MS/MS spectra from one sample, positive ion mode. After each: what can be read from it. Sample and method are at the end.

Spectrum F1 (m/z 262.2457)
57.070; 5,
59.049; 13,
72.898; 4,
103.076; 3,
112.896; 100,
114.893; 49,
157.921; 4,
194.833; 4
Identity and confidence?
The ion is C15H33O3+. The selected precursor is its M+1 isotope peak. The spectrum may be mixed. tR 22.6 min. Energy setting: 35.

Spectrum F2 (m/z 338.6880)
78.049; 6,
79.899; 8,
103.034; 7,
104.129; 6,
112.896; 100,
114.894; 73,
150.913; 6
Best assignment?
Likely inorganic or metal-containing ion. This scan alone may not settle the call. (p = 0.78). tR 22.6 min. Energy setting: 35.

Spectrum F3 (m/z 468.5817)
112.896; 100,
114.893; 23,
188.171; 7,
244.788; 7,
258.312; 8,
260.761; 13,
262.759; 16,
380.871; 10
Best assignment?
Likely inorganic or metal-containing ion. (p = 0.80). tR 22.6 min. Energy setting: 35.

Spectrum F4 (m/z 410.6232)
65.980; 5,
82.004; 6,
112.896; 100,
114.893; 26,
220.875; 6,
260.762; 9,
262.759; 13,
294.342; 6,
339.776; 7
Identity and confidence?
Likely inorganic or metal-containing ion. This scan alone may not settle the call. (p = 0.78). tR 22.6 min. Energy setting: 35.

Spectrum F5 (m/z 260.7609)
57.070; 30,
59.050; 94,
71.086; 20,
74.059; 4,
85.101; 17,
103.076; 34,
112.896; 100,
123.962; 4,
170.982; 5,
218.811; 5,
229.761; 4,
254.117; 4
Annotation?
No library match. No formula scored well. The spectrum may be mixed. tR 22.6 min. Energy setting: 35.

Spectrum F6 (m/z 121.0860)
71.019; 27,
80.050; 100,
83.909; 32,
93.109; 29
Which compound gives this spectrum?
Best ion formula, uncertain: C5H13O3+. Some main peaks are unassigned, so the spectrum may be mixed. tR 22.6 min. Energy setting: 35.

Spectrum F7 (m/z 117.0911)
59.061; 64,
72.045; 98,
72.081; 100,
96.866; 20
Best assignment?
Best ion formula, uncertain: C6H13O2+. Some main peaks are unassigned, so the spectrum may be mixed. The spectrum may be mixed. tR 22.6 min. Energy setting: 35.

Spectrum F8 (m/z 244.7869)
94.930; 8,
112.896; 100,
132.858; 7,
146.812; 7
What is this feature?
Likely inorganic or metal-containing ion. This scan alone may not settle the call. (p = 0.78). tR 22.6 min. Energy setting: 35.

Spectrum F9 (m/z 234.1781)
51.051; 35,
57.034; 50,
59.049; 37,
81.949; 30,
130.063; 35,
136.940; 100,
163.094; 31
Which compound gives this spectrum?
The ion is C12H25O4+. The selected precursor is its M+1 isotope peak. The spectrum may be mixed. tR 22.6 min. Energy setting: 35.

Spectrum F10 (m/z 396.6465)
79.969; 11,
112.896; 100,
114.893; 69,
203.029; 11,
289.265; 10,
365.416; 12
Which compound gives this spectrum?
Likely inorganic or metal-containing ion. (p = 0.65). tR 22.6 min. Energy setting: 35.

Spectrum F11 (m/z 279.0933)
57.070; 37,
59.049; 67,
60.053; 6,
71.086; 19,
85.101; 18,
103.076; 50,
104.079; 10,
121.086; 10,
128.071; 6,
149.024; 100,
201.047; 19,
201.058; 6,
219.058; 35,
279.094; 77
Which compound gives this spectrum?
Best ion formula, uncertain: C18H16OP+. The spectrum may be mixed. tR 22.6 min. Energy setting: 35.

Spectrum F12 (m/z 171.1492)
55.054; 21 [C4H7+ (loss of C5H12N2O)],
72.045; 100 [C3H6NO+ (loss of C6H13N)],
83.086; 15 [C6H11+ (loss of C3H8N2O)],
89.071; 47 [C3H9N2O+ (loss of C6H10)],
94.930; 19,
112.896; 41,
117.146; 13,
137.023; 14,
144.088; 16,
171.149; 48 [precursor]
What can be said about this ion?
Tentatively 3-Cyclohexyl-1,1-dimethylurea, CN(C)C(=O)NC1CCCCC1 (C9H18N2O, [M+H]+). (p = 0.60). tR 22.6 min. Energy setting: 35.
Possible structures for C9H18N2O [M+H]+ (probability): 3-Cyclohexyl-1,1-dimethylurea, CN(C)C(=O)NC1CCCCC1: 0.60; N,N,4,4,6-pentamethyl-5,6-dihydro-1,3-oxazin-2-amine, CC1CC(C)(C)N=C(N(C)C)O1: 0.05; none of these: 0.35

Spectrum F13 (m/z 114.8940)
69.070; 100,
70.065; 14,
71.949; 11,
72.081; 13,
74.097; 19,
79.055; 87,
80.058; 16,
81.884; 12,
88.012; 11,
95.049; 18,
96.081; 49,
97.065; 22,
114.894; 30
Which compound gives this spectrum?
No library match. No formula scored well. tR 22.6 min. Energy setting: 35.

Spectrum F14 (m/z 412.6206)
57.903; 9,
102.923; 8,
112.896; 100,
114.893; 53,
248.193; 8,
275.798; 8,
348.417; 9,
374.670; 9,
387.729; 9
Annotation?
Likely inorganic or metal-containing ion. (p = 0.65). tR 22.6 min. Energy setting: 35.

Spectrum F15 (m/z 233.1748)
57.034; 100 [C3H5O+ (loss of C9H20O3)],
59.049; 47 [C3H7O+ (loss of C9H18O3)],
60.942; 19,
61.043; 20,
85.939; 18,
94.862; 19,
114.050; 19
Annotation?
Best ion formula, uncertain: C12H25O4+. (p = 0.89). tR 22.6 min. Energy setting: 35.

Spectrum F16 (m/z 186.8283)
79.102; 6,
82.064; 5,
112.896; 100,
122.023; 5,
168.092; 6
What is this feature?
Likely inorganic or metal-containing ion. This scan alone may not settle the call. (p = 0.78). tR 22.6 min. Energy setting: 35.

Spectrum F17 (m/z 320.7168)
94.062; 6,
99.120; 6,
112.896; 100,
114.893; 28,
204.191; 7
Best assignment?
Likely inorganic or metal-containing ion. (p = 0.65). tR 22.6 min. Energy setting: 35.

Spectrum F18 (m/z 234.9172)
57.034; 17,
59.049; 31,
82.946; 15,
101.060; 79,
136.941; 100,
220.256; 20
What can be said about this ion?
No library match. No formula scored well. Neutral losses: H3PO4 to 136.941. tR 22.6 min. Energy setting: 35.

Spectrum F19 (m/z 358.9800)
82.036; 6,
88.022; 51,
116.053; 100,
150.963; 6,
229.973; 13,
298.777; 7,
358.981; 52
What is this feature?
Likely aluminium adduct ion: AlC15H8O7S+. (p = 0.62). tR 22.5 min. Energy setting: 35.

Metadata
Sample origin: Vibrio cholerae
MS platform: Thermo Fusion Orbitrap
Sample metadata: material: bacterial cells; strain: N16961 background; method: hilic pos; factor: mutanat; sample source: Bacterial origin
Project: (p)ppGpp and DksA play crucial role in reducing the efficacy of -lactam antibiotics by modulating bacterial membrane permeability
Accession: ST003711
